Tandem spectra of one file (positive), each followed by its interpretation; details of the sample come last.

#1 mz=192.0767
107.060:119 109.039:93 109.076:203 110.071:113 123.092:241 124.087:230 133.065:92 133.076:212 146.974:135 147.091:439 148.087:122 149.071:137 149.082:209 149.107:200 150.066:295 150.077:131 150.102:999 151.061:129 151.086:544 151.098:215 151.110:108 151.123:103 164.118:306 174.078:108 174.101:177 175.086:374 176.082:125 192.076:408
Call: Best ion formula, uncertain: C9H10N3O2+. The call may need more than this one scan. Observed at 346 s.

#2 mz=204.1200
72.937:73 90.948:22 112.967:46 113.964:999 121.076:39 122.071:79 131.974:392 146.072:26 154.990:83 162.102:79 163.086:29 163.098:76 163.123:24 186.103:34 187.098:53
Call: Not annotated. Observed at 346 s.

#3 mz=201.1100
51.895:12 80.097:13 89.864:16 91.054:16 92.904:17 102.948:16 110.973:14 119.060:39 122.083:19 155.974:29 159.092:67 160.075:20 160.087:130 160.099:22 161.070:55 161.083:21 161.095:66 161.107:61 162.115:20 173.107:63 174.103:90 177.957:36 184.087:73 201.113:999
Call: Not annotated. Observed at 346 s.

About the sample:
Acquired on: Q Exactive
Method: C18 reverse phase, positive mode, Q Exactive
Run type: blank
Title: ONR Primary - Stool
Accession: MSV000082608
